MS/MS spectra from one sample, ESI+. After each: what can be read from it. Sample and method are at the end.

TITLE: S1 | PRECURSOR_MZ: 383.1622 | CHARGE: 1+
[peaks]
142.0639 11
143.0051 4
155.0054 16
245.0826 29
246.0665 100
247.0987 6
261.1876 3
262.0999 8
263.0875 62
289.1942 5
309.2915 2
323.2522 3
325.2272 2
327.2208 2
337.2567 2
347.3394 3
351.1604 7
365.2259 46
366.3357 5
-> Ion formula C24H24NaO3+; adduct and structure open. A better scan would help confirm this. Observed at 12.6 min.

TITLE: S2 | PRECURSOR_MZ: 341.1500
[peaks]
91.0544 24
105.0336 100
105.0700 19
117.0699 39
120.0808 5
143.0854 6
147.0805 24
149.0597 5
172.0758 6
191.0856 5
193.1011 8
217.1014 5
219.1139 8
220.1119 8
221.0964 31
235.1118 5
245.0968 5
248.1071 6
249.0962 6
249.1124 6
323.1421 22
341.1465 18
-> Tentative formulas, best first: C19H21N2O4+, score 0.87; C14H26N2NaO4S+, score 0.11. If right, neutral C19H20N2O4, [M+H]+. Assuming C19H21N2O4+: main product ions: 249.1124 C14H17O4+, 248.1071 C17H14NO+, 245.0968 C18H13O+, 235.1118 C17H15O+, 221.0964 C16H13O+, 220.1119 C16H14N+, 219.1139 C12H15N2O2+, 217.1014 C17H13+, 193.1011 C15H13+, 191.0856 C15H11+, 172.0758 C11H10NO+, 149.0597 C9H9O2+, 147.0805 C10H11O+, 143.0854 C11H11+, 120.0808 C8H10N+, 117.0699 C9H9+, 105.0700 C8H9+, 105.0336 C7H5O+, 91.0544 C7H7+. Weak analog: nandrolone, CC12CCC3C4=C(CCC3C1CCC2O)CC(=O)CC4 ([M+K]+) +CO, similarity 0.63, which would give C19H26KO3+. Observed at 12.7 min.

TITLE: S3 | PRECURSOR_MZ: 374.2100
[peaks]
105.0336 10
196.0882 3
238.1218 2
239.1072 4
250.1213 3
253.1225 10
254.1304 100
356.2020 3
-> Tentative formulas, best first: C25H28NO2+, score 0.86. If right, neutral C25H27NO2, [M+H]+. Assuming C25H28NO2+: fragments: 253.1225 C17H17O2+, 239.1072 C16H15O2+, 105.0336 C7H5O+. Observed at 12.8 min.

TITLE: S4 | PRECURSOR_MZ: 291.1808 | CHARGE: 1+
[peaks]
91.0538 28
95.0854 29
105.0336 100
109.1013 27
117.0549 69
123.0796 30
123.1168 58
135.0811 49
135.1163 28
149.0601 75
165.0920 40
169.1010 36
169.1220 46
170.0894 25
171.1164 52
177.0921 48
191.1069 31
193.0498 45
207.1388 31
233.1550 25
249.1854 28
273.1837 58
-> Small ions: 171.1164 C13H15+, 135.1163 C10H15+, 123.1168 C9H15+, 117.0549 C5H9O3+, 109.1013 C8H13+, 95.0854 C7H11+, 91.0538 C7H7+. Often a marker: 91.0538 (benzyl or tropylium); isomers are possible. Tentative formulas, best first: C14H27O6+, score 0.38. Observed at 12.8 min.

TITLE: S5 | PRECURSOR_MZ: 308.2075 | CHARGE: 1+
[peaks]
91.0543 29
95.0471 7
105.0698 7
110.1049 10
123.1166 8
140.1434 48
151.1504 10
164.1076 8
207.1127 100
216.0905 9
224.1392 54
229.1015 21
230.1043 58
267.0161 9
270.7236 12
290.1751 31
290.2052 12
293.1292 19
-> Small ions: 140.1434 C9H18N+, 123.1166 C9H15+, 105.0698 C8H9+, 91.0543 C7H7+. Often a marker: 91.0543 (benzyl or tropylium); isomers are possible. Observed at 12.8 min.

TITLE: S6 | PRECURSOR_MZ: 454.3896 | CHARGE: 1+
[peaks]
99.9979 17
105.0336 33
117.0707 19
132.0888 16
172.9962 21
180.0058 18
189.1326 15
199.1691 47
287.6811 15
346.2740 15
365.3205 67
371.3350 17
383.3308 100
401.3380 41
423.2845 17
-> Tentatively 5beta-cholestane-3alpha,7alpha,12alpha,26-tetrol, CC(CO)CCCC(C)C1CCC2C3C(O)CC4CC(O)CCC4(C)C3CC(O)C12C or a related isomer (C27H48O4, [M+NH4]+). Likely class: Steroids and steroid derivatives. Observed at 13.2 min.
Peak assignments: 383.3308 C27H43O+ (loss of H9NO3); 365.3205 C27H41+ (loss of H11NO4); 199.1691 C12H23O2+; 117.0707 C9H9+; 105.0336 C7H5O+
Ranked candidates for C27H48O4 [M+NH4]+: 5beta-cholestane-3alpha,7alpha,12alpha,26-tetrol, CC(CO)CCCC(C)C1CCC2C3C(O)CC4CC(O)CCC4(C)C3CC(O)C12C (36%); Cholestane-3,7,12,25-tetrol, CC(CCCC(C)(C)O)C1CCC2C3C(O)CC4CC(O)CCC4(C)C3CC(O)C12C (5%); not listed (59%)

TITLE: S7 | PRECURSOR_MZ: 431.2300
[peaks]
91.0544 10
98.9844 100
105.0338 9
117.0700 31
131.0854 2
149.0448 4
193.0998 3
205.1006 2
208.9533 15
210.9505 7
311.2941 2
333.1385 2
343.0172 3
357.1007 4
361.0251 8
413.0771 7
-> Small ions: 117.0700 C9H9+, 91.0544 C7H7+. Observed at 13.2 min.

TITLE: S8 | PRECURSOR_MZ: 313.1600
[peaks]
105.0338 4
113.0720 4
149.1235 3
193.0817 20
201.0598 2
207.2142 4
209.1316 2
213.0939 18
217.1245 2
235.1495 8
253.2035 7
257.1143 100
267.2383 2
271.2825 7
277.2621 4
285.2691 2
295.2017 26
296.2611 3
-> Tentative formulas, best first: C11H25N2O8+, score 0.09. Observed at 13.3 min.

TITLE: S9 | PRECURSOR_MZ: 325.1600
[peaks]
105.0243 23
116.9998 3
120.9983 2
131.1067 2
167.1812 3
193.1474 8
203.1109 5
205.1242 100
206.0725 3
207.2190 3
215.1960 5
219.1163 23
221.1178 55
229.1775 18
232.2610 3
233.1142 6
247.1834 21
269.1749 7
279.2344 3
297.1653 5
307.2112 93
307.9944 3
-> Ion formula C24H21O+; adduct and structure open. A better scan would help confirm this. Much of the strong signal is not assigned to this ion. Observed at 13.3 min.

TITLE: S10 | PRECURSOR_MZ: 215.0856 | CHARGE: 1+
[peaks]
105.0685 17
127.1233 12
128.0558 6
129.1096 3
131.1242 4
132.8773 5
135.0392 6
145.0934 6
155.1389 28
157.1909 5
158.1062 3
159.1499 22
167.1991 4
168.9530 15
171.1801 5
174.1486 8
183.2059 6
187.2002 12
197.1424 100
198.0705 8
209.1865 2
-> Small ions: 127.1233 C7H15N2+. Observed at 13.4 min.

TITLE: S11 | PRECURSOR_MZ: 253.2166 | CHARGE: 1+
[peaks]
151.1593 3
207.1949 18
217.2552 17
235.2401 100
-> Ion formula C16H29O2+; adduct and structure open. A better scan would help confirm this. Much of the strong signal is not assigned to this ion. Observed at 13.5 min.

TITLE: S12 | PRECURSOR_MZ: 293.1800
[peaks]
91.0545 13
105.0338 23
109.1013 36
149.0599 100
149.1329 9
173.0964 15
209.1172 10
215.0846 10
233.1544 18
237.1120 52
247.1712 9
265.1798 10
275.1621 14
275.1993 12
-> Small ions: 149.1329 C11H17+, 109.1013 C8H13+, 91.0545 C7H7+. Observed at 13.6 min.

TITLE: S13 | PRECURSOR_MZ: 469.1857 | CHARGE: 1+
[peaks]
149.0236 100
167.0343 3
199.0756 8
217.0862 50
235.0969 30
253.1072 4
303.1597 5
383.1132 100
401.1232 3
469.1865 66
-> Ion formula probably C26H29O8+. Observed at 13.6 min.
Peak assignments: 469.1865 precursor; 383.1132 C21H19O7+ (loss of C5H10O); 303.1597 C18H23O4+; 253.1072 C13H17O5+; 235.0969 C13H15O4+; 217.0862 C13H13O3+; 199.0756 C13H11O2+; 149.0236 C8H5O3+

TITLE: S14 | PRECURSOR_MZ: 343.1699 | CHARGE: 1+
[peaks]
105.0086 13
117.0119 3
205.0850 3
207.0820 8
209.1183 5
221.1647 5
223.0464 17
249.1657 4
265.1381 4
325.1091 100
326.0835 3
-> Ion formula probably C24H23O2+. A better scan would help confirm this. Much of the strong signal is not assigned to this ion. Observed at 13.7 min.

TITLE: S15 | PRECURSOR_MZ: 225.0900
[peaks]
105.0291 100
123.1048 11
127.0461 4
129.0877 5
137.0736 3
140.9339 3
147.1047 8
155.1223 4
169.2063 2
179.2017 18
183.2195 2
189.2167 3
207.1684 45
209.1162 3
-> Ion formula C15H13O2+; adduct and structure open. A better scan would help confirm this. Much of the strong signal is not assigned to this ion. Observed at 13.7 min.

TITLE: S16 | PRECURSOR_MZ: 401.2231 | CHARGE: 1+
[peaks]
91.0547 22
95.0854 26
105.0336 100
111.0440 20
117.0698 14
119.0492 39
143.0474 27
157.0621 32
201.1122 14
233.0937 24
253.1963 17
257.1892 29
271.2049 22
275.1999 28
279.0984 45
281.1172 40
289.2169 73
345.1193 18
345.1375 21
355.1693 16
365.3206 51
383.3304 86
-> Small ions: 117.0698 C9H9+, 95.0854 C7H11+, 91.0547 C7H7+. Often a marker: 91.0547 (benzyl or tropylium); isomers are possible. Observed at 13.7 min.

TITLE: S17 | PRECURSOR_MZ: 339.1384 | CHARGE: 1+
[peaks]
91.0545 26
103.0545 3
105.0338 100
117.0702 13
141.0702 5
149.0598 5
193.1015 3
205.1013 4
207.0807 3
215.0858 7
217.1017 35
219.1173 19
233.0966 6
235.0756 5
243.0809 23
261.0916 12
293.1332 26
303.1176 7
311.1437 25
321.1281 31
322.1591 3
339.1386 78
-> Ion formula probably C24H19O2+. Observed at 13.8 min.
Peak assignments: 339.1386 precursor; 321.1281 C24H17O+ (loss of H2O); 311.1437 C23H19O+ (loss of CO); 303.1176 C24H15+ (loss of 2 H2O); 293.1332 C23H17+ (loss of CH2O2); 261.0916 C18H13O2+ (loss of C6H6); 243.0809 C18H11O+ (loss of C6H8O); 235.0756 C16H11O2+; 233.0966 C17H13O+; 219.1173 C17H15+; 217.1017 C17H13+; 215.0858 C17H11+; 149.0598 C9H9O2+; 141.0702 C11H9+; 117.0702 C9H9+; 105.0338 C7H5O+; 91.0545 C7H7+

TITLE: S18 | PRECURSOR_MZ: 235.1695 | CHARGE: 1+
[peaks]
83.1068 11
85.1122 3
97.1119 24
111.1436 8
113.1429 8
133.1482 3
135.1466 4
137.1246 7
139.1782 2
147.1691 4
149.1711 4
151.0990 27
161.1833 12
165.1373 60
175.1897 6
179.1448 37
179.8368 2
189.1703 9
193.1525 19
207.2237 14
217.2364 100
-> Ion formula C15H23O2+; adduct and structure open. A better scan would help confirm this. Much of the strong signal is not assigned to this ion. Observed at 13.9 min.

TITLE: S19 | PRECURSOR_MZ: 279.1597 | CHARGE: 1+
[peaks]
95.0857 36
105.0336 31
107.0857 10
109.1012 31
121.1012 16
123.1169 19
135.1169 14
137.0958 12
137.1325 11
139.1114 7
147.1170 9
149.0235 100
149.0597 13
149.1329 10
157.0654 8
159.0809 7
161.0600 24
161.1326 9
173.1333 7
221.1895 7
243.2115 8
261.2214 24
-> Ion C16H23O4+, likely [M+H]+ of C16H22O4; structure open. Observed at 14.1 min.
Peak assignments: 173.1333 C13H17+; 161.1326 C12H17+; 161.0600 C10H9O2+; 159.0809 C11H11O+; 149.1329 C11H17+; 149.0597 C9H9O2+; 149.0235 C8H5O3+; 147.1170 C11H15+; 139.1114 C9H15O+; 137.1325 C10H17+; 137.0958 C9H13O+; 135.1169 C10H15+; 123.1169 C9H15+; 121.1012 C9H13+; 109.1012 C8H13+; 107.0857 C8H11+; 105.0336 C7H5O+; 95.0857 C7H11+
Ranked candidates for C16H22O4 [M+H]+: Dibutyl phthalate, CCCCOC(=O)c1ccccc1C(=O)OCCCC (16%); not listed (84%)

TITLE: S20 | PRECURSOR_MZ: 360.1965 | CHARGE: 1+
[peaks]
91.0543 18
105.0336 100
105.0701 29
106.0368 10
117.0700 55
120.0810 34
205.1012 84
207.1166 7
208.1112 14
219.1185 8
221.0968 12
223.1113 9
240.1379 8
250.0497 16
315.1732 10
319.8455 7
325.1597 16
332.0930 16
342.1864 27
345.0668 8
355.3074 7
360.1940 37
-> Ion formula probably C24H26NO2+. A better scan would help confirm this. Observed at 14.1 min.
Peak assignments: 360.1940 precursor; 342.1864 C24H24NO+ (loss of H2O); 325.1597 C24H21O+ (loss of H2O + NH3); 315.1732 C23H23O+ (loss of CH3NO); 240.1379 C16H18NO+; 223.1113 C16H15O+; 221.0968 C16H13O+; 208.1112 C15H14N+; 207.1166 C16H15+; 205.1012 C16H13+; 120.0810 C8H10N+; 117.0700 C9H9+; 105.0701 C8H9+; 105.0336 C7H5O+; 91.0543 C7H7+

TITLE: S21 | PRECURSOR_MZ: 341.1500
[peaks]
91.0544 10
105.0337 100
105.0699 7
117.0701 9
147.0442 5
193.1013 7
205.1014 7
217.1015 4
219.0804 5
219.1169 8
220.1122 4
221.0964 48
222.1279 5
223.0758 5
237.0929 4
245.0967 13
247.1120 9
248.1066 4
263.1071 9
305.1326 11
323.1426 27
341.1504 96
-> Small ions: 117.0701 C9H9+, 105.0699 C8H9+, 91.0544 C7H7+. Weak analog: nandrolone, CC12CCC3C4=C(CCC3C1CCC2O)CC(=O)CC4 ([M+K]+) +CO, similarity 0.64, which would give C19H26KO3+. Observed at 14.1 min.

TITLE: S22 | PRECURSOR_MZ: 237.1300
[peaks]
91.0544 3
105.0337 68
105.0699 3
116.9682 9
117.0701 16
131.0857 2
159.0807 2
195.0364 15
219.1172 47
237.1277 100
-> Ion C17H17O+, likely [M+H]+ of C17H16O; structure open. Observed at 14.2 min.
Peak assignments: 237.1277 precursor; 219.1172 C17H15+ (loss of H2O); 117.0701 C9H9+; 105.0699 C8H9+; 105.0337 C7H5O+; 91.0544 C7H7+

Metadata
Species: Homo sapiens
Instrument: LTQ Orbitrap Velos
Method: lipidomics, positive mode, LC-MS/MS, LTQ Orbitrap Velos
Material: primary human airway epithelial cells
Treatment: icMERS-CoV infection
Extract: MPLEx chloroform/methanol, lipid phase
Time: 36 h
Data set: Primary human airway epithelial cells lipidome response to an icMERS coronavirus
